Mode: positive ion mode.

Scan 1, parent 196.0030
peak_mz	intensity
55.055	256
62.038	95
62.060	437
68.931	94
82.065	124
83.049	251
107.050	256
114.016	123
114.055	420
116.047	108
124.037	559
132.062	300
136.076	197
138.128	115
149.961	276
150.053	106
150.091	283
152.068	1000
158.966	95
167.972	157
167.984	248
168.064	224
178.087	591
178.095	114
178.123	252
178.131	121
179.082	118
Likely iron adduct ion: FeC4H12O5+. This scan alone may not settle the call. tR 7.4 min.

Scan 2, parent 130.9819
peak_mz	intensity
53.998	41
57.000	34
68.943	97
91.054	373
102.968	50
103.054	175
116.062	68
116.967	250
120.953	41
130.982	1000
Unknown. tR 7.4 min.

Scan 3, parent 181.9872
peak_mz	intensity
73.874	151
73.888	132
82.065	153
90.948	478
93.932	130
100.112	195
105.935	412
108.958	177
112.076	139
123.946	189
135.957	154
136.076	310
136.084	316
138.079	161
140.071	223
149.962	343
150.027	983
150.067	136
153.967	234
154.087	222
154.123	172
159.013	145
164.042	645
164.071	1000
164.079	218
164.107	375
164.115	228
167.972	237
Likely iron adduct ion: FeC3H10O5+. This scan alone may not settle the call. tR 7.4 min.

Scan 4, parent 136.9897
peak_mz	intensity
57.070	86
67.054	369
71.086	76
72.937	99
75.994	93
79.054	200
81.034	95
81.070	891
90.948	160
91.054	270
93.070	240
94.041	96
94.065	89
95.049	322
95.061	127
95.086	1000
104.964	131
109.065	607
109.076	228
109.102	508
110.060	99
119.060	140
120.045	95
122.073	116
Likely iron adduct ion: FeC2H9O3+. This scan alone may not settle the call. tR 7.4 min.

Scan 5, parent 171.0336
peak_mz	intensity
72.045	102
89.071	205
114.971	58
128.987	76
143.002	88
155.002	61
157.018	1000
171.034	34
Likely calcium adduct ion: CaC7H10NNa+. tR 7.4 min.

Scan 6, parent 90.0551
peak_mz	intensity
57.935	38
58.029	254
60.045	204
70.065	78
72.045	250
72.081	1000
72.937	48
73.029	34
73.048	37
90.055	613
Likely formula C3H7NO2 ([M+H]+, ion C3H8NO2+). tR 7.4 min.

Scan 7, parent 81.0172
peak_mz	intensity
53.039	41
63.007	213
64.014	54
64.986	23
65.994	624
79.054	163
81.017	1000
Precursor loses H2O to 63.007. tR 7.4 min.

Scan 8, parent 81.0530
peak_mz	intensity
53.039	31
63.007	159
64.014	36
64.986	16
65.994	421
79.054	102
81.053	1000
Tentative composition C5H6N+. The selected precursor is its M+1 isotope peak. tR 7.4 min.

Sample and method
Acquired on: Q Exactive HF
Extract: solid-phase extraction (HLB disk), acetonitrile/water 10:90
Method: LC-HRMS Q Exactive HF, positive mode
Setting: river, Luxembourg monitoring
Material: river surface water
Data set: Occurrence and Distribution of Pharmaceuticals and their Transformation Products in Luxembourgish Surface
